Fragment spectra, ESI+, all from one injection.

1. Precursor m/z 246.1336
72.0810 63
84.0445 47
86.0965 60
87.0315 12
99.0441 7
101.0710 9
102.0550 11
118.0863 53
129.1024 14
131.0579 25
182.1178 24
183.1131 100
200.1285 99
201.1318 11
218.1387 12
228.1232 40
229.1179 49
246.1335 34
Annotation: Composition C11H20NO5+; not identified further. Likely class: Carboxylic acids and derivatives. Eluted at 0.4 min.
Peak assignments: 72.0810 C4H10N+ (loss of C7H10O5) | 84.0445 C4H6NO+ (loss of C7H14O4) | 86.0965 C5H12N+ (loss of C6H8O5) | 99.0441 C5H7O2+ (loss of C6H13NO3) | 102.0550 C4H8NO2+ (loss of C7H12O3) | 118.0863 C5H12NO2+ (loss of C6H8O3) | 182.1178 C10H16NO2+ (loss of CH2O2 + H2O) | 200.1285 C10H18NO3+ (loss of CH2O2) | 218.1387 C10H20NO4+ (loss of CO) | 228.1232 C11H18NO4+ (loss of H2O) | 246.1335 C11H20NO5+ precursor

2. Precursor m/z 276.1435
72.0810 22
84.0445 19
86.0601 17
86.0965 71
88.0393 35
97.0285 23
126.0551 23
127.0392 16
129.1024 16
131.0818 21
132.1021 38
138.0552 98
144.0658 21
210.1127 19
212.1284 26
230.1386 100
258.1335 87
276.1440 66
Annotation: Composition C12H22NO6+; not identified further. A better scan would help confirm this. Eluted at 0.4 min.
Peak assignments: 72.0810 C4H10N+ | 84.0445 C4H6NO+ (loss of C8H16O5) | 86.0601 C4H8NO+ (loss of C8H14O5) | 86.0965 C5H12N+ (loss of C7H10O6) | 88.0393 C3H6NO2+ (loss of C9H16O4) | 97.0285 C5H5O2+ (loss of C7H17NO4) | 126.0551 C6H8NO2+ (loss of C6H14O4) | 127.0392 C6H7O3+ (loss of C6H15NO3) | 132.1021 C6H14NO2+ (loss of C6H8O4) | 138.0552 C7H8NO2+ (loss of C5H14O4) | 144.0658 C6H10NO3+ (loss of C6H12O3) | 210.1127 C11H16NO3+ (loss of CH6O3) | 212.1284 C11H18NO3+ (loss of CH2O2 + H2O) | 230.1386 C11H20NO4+ (loss of CH2O2) | 258.1335 C12H20NO5+ (loss of H2O) | 276.1440 C12H22NO6+ precursor

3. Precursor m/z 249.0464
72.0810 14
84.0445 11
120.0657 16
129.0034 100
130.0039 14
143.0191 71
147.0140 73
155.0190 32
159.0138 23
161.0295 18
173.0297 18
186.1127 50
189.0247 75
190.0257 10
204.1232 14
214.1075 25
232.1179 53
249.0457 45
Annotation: Losses from the precursor: C2H4O2 to 189.0247. Low-mass fragments fit 84.0445 C4H6NO+. Eluted at 0.3 min.

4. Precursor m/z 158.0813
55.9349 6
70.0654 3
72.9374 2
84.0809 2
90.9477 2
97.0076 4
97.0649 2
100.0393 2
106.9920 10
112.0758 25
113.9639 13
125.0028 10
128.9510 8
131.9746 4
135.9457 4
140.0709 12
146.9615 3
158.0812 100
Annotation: Ion C7H12NO3+, likely [M+H]+ of C7H11NO3; structure open. Eluted at 0.5 min.

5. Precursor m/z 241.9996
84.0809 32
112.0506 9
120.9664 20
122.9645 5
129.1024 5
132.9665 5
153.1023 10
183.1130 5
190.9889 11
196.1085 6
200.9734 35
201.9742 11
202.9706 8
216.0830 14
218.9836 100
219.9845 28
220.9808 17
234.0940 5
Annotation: Reads as inorganic or metal-containing ion. Eluted at 0.2 min.

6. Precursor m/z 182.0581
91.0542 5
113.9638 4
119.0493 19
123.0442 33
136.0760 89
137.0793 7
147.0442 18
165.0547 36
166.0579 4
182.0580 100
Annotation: Low-mass fragments fit 123.0442 C7H7O2+, 91.0542 C7H7+. Eluted at 0.3 min.

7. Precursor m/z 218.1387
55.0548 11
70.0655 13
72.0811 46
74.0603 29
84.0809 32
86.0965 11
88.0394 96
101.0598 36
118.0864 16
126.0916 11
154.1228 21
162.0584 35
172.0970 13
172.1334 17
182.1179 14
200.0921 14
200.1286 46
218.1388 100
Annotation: Composition C10H20NO4+; not identified further. Likely class: Carboxylic acids and derivatives. A better scan would help confirm this. Eluted at 0.4 min.
Peak assignments: 55.0548 C4H7+ (loss of C6H13NO4) | 70.0655 C4H8N+ (loss of C6H12O4) | 72.0811 C4H10N+ (loss of C6H10O4) | 74.0603 C3H8NO+ (loss of C7H12O3) | 84.0809 C5H10N+ (loss of C5H10O4) | 86.0965 C5H12N+ (loss of C5H8O4) | 88.0394 C3H6NO2+ (loss of C7H14O2) | 101.0598 C5H9O2+ (loss of C5H11NO2) | 118.0864 C5H12NO2+ (loss of C5H8O2) | 126.0916 C7H12NO+ (loss of C3H8O3) | 154.1228 C9H16NO+ (loss of CH2O2 + H2O) | 172.0970 C8H14NO3+ (loss of C2H6O) | 172.1334 C9H18NO2+ (loss of CH2O2) | 182.1179 C10H16NO2+ (loss of 2 H2O) | 200.1286 C10H18NO3+ (loss of H2O) | 218.1388 C10H20NO4+ precursor

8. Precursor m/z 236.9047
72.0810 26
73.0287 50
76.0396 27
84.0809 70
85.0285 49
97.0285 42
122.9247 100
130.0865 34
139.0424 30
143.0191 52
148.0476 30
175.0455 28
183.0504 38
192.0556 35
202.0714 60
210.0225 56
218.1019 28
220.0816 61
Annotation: No confident match or formula. Eluted at 0.2 min.

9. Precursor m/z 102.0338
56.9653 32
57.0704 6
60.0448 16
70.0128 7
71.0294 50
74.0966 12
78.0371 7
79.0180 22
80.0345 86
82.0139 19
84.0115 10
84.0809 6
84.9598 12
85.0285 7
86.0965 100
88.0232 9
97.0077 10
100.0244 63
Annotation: Not annotated. Eluted at 0.2 min.

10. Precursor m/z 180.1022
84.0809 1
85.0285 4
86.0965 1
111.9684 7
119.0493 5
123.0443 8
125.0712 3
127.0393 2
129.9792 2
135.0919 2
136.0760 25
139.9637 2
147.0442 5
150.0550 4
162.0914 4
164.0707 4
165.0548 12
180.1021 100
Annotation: Ion C10H14NO2+, likely [M+H]+ of C10H13NO2; structure open. Eluted at 0.4 min.
Ranked candidates for C10H13NO2 [M+H]+: fusaric acid, CCCCc1ccc(C(=O)O)nc1 (0.06) | CC(O)=C1CC(=O)C2=C1CCCN2 (0.05) | something else (0.89)
Peak assignments: 84.0809 C5H10N+ (loss of C5H4O2) | 85.0285 C4H5O2+ (loss of C6H9N) | 119.0493 C8H7O+ (loss of C2H7NO) | 123.0443 C7H7O2+ (loss of C3H7N) | 136.0760 C8H10NO+ (loss of C2H4O) | 150.0550 C8H8NO2+ (loss of C2H6) | 162.0914 C10H12NO+ (loss of H2O) | 164.0707 C9H10NO2+ (loss of CH4) | 180.1021 C10H14NO2+ precursor

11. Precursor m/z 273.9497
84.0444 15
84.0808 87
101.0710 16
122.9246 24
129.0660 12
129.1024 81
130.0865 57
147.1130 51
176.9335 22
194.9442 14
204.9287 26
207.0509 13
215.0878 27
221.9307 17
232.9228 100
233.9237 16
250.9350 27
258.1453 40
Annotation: Reads as inorganic or metal-containing ion. Eluted at 0.2 min.

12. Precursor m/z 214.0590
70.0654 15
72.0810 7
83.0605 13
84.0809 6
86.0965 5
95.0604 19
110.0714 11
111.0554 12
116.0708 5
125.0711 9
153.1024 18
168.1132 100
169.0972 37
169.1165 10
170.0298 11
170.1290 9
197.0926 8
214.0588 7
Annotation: Best ion formula, uncertain: C6H13KN3O3+. Eluted at 0.3 min.

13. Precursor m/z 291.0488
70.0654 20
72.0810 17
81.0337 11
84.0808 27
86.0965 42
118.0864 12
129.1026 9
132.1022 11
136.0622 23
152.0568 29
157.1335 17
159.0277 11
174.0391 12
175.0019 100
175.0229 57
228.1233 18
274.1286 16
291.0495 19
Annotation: [M+K]+ of C10H12N4O4; a weak lead is Deoxyinosine, O=c1[nH]cnc2c1ncn2C1CC(O)C(CO)O1 or something close to it. Another ion of the same compound would help confirm this. Eluted at 0.4 min.
Peak assignments: 70.0654 C4H8N+ | 72.0810 C4H10N+ | 81.0337 C5H5O+ | 84.0808 C5H10N+ | 174.0391 C4H6N4O4+• | 291.0495 C10H12KN4O4+ precursor

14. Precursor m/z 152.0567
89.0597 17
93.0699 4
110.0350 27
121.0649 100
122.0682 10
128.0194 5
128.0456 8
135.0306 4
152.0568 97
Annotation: Composition C5H6N5O+; not identified further. Eluted at 0.4 min.

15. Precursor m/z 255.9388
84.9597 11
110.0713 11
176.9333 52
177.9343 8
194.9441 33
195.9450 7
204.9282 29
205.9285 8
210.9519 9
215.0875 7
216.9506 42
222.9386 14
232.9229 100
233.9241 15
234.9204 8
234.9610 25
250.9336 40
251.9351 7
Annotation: Reads as inorganic or metal-containing ion. Eluted at 0.2 min.

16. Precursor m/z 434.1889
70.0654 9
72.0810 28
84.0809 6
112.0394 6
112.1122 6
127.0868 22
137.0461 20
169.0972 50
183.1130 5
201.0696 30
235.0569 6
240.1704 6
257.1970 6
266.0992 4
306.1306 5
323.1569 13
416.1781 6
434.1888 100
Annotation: Ion C17H32N5O4S2+, likely [M+H]+ of C17H31N5O4S2; structure open. Likely class: Carboxylic acids and derivatives. Eluted at 0.4 min.
Peak assignments: 70.0654 C4H8N+ | 72.0810 C4H10N+ | 84.0809 C5H10N+ | 112.0394 C5H6NO2+ | 112.1122 C7H14N+ | 127.0868 C6H11N2O+ | 169.0972 C8H13N2O2+ | 183.1130 C9H15N2O2+ | 240.1704 C12H22N3O2+ (loss of C5H10N2O2S2) | 257.1970 C12H25N4O2+ (loss of C5H7NO2S2) | 266.0992 C9H20N3O2S2+ (loss of C8H12N2O2) | 306.1306 C12H24N3O2S2+ (loss of C5H8N2O2) | 323.1569 C12H27N4O2S2+ (loss of C5H5NO2) | 416.1781 C17H30N5O3S2+ (loss of H2O) | 434.1888 C17H32N5O4S2+ precursor

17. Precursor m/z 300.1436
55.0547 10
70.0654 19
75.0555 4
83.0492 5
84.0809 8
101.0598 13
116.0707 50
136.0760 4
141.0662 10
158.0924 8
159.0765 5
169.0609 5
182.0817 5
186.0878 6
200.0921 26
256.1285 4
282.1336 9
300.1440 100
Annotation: Losses from the precursor: H2O to 282.1336. Candidate ion formulas, none certain: C14H22NO6+, score 0.78. The first would be C14H21NO6 as [M+H]+. Assuming C14H22NO6+: fragment formulas: 282.1336 C14H20NO5+, 200.0921 C9H14NO4+, 182.0817 C9H12NO3+, 136.0760 C8H10NO+, 116.0707 C5H10NO2+, 101.0598 C5H9O2+, 84.0809 C5H10N+, 83.0492 C5H7O+, 70.0654 C4H8N+, 55.0547 C4H7+. Eluted at 0.3 min.

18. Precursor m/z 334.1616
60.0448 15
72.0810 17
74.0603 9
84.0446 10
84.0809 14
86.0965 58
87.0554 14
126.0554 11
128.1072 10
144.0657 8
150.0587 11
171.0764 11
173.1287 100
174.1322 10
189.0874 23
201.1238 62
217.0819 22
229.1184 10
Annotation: Ion C13H24N3O7+, likely [M+H]+ of C13H23N3O7; structure open. Likely class: Polypeptides. Eluted at 0.4 min.
Ranked candidates for C13H23N3O7 [M+H]+: Ser-Leu-Asp, CC(C)CC(NC(=O)C(N)CO)C(=O)NC(CC(=O)O)C(=O)O (0.11) | Ser-Ile-Asp, CCC(C)C(NC(=O)C(N)CO)C(=O)NC(CC(=O)O)C(=O)O (0.03) | something else (0.86)
Peak assignments: 60.0448 C2H6NO+ | 72.0810 C4H10N+ | 74.0603 C3H8NO+ | 84.0446 C4H6NO+ | 84.0809 C5H10N+ | 86.0965 C5H12N+ | 87.0554 C3H7N2O+ | 126.0554 C6H8NO2+ | 128.1072 C7H14NO+ | 144.0657 C6H10NO3+ (loss of C7H14N2O4) | 171.0764 C7H11N2O3+ (loss of C6H13NO4) | 173.1287 C8H17N2O2+ (loss of C5H7NO5) | 189.0874 C7H13N2O4+ (loss of C6H11NO3) | 201.1238 C9H17N2O3+ (loss of C4H7NO4) | 217.0819 C8H13N2O5+ (loss of C5H11NO2) | 229.1184 C10H17N2O4+ (loss of C3H7NO3)

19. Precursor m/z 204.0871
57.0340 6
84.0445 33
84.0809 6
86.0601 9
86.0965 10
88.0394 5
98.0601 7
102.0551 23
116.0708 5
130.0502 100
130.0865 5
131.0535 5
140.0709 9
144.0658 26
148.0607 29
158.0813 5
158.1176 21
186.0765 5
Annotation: [M+H]+ of C8H13NO5; a weak lead is 2-(propanoylamino)pentanedioic acid, CCC(=O)NC(CCC(=O)O)C(=O)O or something close to it. Likely class: Carboxylic acids and derivatives. Eluted at 0.4 min.
Ranked candidates for C8H13NO5 [M+H]+: 2-(propanoylamino)pentanedioic acid, CCC(=O)NC(CCC(=O)O)C(=O)O (0.42) | something else (0.58)
Peak assignments: 57.0340 C3H5O+ (loss of C5H9NO4) | 84.0445 C4H6NO+ (loss of C4H8O4) | 84.0809 C5H10N+ (loss of C3H4O5) | 86.0601 C4H8NO+ (loss of C4H6O4) | 86.0965 C5H12N+ (loss of C3H2O5) | 88.0394 C3H6NO2+ (loss of C5H8O3) | 98.0601 C5H8NO+ (loss of C3H6O4) | 102.0551 C4H8NO2+ (loss of C4H6O3) | 116.0708 C5H10NO2+ (loss of C3H4O3) | 130.0502 C5H8NO3+ (loss of C3H6O2) | 130.0865 C6H12NO2+ (loss of C2H2O3) | 140.0709 C7H10NO2+ (loss of CH2O2 + H2O) | 144.0658 C6H10NO3+ (loss of C2H4O2) | 148.0607 C5H10NO4+ (loss of C3H4O) | 158.0813 C7H12NO3+ (loss of CH2O2) | 186.0765 C8H12NO4+ (loss of H2O)

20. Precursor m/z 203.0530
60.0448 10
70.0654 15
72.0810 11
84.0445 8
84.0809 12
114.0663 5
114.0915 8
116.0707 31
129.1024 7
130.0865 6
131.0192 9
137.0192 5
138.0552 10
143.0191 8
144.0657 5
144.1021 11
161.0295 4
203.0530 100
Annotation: Low-mass fragments fit 138.0552 C7H8NO2+, 84.0445 C4H6NO+, 60.0448 C2H6NO+. Eluted at 0.2 min.

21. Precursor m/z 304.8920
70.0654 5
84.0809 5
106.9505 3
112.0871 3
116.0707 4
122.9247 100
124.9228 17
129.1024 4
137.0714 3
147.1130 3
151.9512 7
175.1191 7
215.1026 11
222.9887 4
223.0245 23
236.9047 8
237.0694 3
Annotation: Reads as inorganic or metal-containing ion. Eluted at 0.2 min.

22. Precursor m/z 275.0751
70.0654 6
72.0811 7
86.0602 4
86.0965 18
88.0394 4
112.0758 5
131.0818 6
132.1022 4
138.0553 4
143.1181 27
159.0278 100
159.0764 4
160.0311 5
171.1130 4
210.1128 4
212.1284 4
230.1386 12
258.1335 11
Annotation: Likely Deoxyinosine, O=c1[nH]cnc2c1ncn2C1CC(O)C(CO)O1 (C10H12N4O4, [M+Na]+). Likely class: Purine nucleosides. Eluted at 0.4 min.
Ranked candidates for C10H12N4O4 [M+Na]+: Deoxyinosine, O=c1[nH]cnc2c1ncn2C1CC(O)C(CO)O1 (0.73) | something else (0.27)
Peak assignments: 70.0654 C4H8N+ | 72.0811 C4H10N+ | 88.0394 C3H6NO2+ (loss of C7H6N3NaO2) | 112.0758 C6H10NO+ (loss of C4H2N3NaO3) | 159.0278 C5H4N4NaO+ (loss of C5H8O3)

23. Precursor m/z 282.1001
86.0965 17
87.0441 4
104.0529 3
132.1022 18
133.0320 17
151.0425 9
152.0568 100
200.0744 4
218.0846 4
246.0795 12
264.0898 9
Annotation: Best ion formula, uncertain: C10H20NO6S+. A better scan would help confirm this. Eluted at 0.4 min.

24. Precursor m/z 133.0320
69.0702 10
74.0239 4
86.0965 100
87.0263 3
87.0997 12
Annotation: Low-mass fragments fit 69.0702 C5H9+. Eluted at 0.3 min.

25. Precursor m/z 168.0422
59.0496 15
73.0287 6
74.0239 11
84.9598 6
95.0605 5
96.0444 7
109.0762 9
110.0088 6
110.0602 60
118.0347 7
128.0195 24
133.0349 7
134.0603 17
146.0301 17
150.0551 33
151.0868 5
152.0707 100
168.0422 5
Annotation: Best ion formula, uncertain: C6H11KNO2+. Another ion of the same compound would help confirm this. Eluted at 0.3 min.
